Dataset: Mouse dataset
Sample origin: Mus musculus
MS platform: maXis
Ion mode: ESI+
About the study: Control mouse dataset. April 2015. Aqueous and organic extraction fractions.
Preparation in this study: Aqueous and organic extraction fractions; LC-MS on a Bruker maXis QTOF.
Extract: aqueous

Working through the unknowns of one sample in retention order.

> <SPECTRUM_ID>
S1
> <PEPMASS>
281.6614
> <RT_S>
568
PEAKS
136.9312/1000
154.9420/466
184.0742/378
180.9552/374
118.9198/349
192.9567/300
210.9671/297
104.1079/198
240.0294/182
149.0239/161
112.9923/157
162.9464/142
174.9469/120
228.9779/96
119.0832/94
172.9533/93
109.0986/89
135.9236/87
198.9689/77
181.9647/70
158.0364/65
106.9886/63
Likely inorganic or metal-containing ion.

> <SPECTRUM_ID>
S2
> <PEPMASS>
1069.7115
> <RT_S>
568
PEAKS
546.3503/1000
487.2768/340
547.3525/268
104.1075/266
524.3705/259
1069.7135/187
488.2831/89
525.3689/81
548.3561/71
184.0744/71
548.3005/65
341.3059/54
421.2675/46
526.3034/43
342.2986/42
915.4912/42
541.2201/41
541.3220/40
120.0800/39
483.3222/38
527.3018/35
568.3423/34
Ion formula C52H108N2NaO14P2+; adduct and structure open. Much of the strong signal is not assigned to this ion.

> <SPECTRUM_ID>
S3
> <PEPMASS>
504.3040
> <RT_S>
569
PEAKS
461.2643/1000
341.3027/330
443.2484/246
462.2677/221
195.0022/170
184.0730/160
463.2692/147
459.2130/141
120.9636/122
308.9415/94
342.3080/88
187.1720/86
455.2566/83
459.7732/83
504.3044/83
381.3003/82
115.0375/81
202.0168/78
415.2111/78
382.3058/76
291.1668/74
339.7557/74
A weak lead: LPE 18:0, C23H48NO7P, [M+Na]+.
Peak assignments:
  195.0022: C3H9NaO6P+
  341.3027: C21H41O3+
  382.3058: C19H45NO4P+
  461.2643: C21H43NaO7P+
  504.3044: C23H48NNaO7P+ (precursor)

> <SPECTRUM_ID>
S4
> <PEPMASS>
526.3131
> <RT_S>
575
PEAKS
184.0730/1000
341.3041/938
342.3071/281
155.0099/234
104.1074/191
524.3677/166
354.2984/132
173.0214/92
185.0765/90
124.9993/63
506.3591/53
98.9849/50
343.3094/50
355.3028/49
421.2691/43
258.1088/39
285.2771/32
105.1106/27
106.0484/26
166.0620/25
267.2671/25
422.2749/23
A weak lead: LPS 18:0, C24H48NO9P, [M+H]+.
Peak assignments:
  104.1074: C5H14NO+
  124.9993: C2H6O4P+
  155.0099: C3H8O5P+
  173.0214: C3H10O6P+
  184.0730: C5H15NO4P+
  341.3041: C21H41O3+
  354.2984: C21H40NO3+
  421.2691: C21H42O6P+

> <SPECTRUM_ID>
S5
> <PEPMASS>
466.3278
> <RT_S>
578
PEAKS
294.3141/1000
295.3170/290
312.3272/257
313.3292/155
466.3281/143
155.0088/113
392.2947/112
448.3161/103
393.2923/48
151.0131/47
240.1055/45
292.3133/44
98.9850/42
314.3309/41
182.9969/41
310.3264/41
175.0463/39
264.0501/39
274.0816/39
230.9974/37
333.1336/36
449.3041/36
A weak lead: LPE O-18:1, C23H48NO6P, [M+H]+. A better scan would help confirm this.
Peak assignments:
  294.3141: C20H40N+
  448.3161: C23H47NO5P+
  466.3281: C23H49NO6P+ (precursor)

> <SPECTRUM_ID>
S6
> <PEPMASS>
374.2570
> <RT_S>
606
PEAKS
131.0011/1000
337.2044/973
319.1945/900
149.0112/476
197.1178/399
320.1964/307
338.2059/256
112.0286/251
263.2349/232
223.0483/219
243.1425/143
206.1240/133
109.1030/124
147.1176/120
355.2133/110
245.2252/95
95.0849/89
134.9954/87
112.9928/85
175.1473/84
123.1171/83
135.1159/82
Small ions: 135.1159 C10H15+, 123.1171 C9H15+, 95.0849 C7H11+.

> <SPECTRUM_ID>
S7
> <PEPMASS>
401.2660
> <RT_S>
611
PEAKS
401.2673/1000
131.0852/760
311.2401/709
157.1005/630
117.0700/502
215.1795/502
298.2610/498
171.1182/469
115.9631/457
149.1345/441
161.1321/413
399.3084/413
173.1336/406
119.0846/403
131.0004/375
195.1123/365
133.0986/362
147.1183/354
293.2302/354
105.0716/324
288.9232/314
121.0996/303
Ion formula C25H37O4+; adduct and structure open.

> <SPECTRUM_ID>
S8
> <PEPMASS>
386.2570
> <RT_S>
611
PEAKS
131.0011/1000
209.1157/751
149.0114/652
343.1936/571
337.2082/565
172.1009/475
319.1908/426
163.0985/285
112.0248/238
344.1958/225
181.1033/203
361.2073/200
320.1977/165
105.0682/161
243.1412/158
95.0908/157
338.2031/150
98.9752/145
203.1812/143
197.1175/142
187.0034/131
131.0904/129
No annotation.

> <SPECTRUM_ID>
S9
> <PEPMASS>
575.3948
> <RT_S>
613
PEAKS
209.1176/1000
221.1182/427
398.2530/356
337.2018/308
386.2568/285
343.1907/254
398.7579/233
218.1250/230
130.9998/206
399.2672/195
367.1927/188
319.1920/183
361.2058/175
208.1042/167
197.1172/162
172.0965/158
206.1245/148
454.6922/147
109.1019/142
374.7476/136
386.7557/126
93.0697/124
Small ions: 93.0697 C7H9+.

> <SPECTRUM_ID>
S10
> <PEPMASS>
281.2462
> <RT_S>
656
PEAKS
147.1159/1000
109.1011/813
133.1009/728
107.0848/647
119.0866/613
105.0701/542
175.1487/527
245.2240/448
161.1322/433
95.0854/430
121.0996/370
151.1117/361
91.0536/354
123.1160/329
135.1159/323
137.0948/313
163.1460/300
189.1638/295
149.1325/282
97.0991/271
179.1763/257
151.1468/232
Ion formula C18H33O2+; adduct and structure open. A better scan would help confirm this.
Peak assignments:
  91.0536: C7H7+
  95.0854: C7H11+
  105.0701: C8H9+
  107.0848: C8H11+
  109.1011: C8H13+
  123.1160: C9H15+
  133.1009: C10H13+
  135.1159: C10H15+
  137.0948: C9H13O+
  147.1159: C11H15+
  149.1325: C11H17+
  151.1117: C10H15O+
  151.1468: C11H19+

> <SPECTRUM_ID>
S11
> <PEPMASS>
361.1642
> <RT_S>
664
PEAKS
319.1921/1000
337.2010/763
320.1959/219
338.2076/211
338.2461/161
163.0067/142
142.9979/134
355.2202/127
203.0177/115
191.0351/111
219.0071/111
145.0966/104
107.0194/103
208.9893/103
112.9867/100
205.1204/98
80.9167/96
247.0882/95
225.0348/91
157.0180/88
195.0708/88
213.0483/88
Small ions: 145.0966 C6H13N2O2+, 142.9979 C5H3O5+.

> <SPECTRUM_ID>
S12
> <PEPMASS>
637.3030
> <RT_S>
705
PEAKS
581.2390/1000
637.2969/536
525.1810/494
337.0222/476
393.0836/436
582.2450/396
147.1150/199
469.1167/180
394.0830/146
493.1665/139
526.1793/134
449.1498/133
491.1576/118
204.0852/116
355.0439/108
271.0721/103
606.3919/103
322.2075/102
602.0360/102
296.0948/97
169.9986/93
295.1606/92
Ion formula probably C23H46N6NaO13+. A better scan would help confirm this.
Peak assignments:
  449.1498: C14H26N4NaO11+
  491.1576: C16H28N4NaO12+
  581.2390: C19H38N6NaO13+
  637.2969: C23H46N6NaO13+ (precursor)
Ranked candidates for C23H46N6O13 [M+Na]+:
  19% Neomycin, NCC1OC(OC2C(CO)OC(OC3C(O)C(N)CC(N)C3OC3OC(CN)C(O)C(O)C3N)C2O)C(N)C(O)C1O
  81% other

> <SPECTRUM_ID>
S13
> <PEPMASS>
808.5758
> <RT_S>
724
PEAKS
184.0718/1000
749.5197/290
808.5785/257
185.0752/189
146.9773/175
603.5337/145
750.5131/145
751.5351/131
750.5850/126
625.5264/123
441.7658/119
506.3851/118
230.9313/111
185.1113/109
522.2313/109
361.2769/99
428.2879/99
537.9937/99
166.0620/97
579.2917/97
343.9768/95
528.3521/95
Ion formula probably C44H84NNaO8P+. A better scan would help confirm this.
Peak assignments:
  428.2879: C21H44NNaO4P+
  750.5131: C41H76NaO8P+•

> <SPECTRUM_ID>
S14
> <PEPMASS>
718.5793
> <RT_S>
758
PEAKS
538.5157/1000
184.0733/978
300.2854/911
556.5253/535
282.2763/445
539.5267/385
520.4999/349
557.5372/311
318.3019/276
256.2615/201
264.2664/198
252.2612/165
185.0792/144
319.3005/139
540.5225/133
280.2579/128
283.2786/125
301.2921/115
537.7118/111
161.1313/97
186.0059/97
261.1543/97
Losses from the precursor: C6H10O5 to 556.5253, C6H12O6 to 538.5157. Small ions: 161.1313 C12H17+.

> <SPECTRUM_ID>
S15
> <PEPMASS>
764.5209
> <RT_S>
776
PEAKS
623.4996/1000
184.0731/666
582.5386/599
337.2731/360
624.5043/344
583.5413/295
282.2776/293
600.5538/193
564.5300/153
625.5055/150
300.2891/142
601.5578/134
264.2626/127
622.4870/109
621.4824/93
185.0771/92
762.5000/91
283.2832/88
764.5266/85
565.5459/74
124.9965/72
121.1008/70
Ion formula C43H75NO8P+; adduct and structure open.

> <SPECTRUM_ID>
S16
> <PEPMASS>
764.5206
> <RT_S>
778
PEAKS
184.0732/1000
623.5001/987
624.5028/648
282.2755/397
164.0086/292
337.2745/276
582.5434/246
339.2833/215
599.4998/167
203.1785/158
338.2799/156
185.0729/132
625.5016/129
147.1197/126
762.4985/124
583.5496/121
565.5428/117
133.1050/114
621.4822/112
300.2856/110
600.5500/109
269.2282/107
Ion formula C43H75NO8P+; adduct and structure open.

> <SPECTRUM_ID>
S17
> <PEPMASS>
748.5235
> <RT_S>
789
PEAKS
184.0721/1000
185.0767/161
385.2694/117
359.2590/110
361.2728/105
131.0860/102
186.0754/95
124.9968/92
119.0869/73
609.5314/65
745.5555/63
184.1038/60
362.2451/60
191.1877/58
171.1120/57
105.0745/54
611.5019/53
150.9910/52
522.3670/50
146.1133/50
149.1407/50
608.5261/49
Likely formula C43H74NO7P ([M+H]+, ion C43H75NO7P+).
Peak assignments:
  131.0860: C10H11+
  184.0721: C5H15NO4P+
  361.2728: C23H37O3+
  385.2694: C18H42O6P+
  522.3670: C30H53NO4P+

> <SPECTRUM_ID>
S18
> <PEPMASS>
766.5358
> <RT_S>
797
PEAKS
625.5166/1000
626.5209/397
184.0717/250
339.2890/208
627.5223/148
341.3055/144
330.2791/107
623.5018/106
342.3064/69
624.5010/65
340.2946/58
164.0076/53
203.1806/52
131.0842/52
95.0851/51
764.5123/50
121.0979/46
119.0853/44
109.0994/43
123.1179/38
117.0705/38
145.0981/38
Ion formula C43H77NO8P+; adduct and structure open. A better scan would help confirm this.
Peak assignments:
  95.0851: C7H11+
  119.0853: C9H11+
  131.0842: C10H11+
  184.0717: C5H15NO4P+
  330.2791: C22H36NO+
  339.2890: C21H39O3+
  341.3055: C21H41O3+
  625.5166: C41H69O4+

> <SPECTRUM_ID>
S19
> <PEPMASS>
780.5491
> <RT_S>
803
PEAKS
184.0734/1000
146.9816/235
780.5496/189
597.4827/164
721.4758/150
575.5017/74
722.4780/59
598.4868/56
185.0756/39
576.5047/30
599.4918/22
Ion formula probably C42H80NNaO8P+.
Peak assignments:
  146.9816: C2H5NaO4P+
  721.4758: C39H71NaO8P+
  780.5496: C42H80NNaO8P+ (precursor)

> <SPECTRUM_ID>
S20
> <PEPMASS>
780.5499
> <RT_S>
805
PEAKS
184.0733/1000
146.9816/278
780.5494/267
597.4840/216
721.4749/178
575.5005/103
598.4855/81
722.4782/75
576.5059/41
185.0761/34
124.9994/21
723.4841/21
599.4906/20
Ion formula probably C42H80NNaO8P+.
Peak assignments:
  146.9816: C2H5NaO4P+
  721.4749: C39H71NaO8P+
  780.5494: C42H80NNaO8P+ (precursor)

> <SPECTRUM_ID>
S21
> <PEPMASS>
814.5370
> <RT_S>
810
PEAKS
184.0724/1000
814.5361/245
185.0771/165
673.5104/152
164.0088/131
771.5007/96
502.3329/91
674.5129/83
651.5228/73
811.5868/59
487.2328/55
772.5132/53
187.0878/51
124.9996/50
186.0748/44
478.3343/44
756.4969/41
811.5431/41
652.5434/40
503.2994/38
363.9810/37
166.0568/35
Ion formula probably C47H77NO8P+. A better scan would help confirm this.
Peak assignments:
  124.9996: C2H6O4P+
  184.0724: C5H15NO4P+
  756.4969: C44H71NO7P+
  814.5361: C47H77NO8P+ (precursor)

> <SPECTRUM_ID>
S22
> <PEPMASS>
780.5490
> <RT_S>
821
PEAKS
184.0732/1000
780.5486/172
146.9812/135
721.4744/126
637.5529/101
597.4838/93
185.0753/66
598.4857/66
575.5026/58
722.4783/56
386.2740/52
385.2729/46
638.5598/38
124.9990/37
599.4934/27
Ion formula probably C42H80NNaO8P+.
Peak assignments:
  146.9812: C2H5NaO4P+
  385.2729: C25H37O3+
  721.4744: C39H71NaO8P+
  780.5486: C42H80NNaO8P+ (precursor)
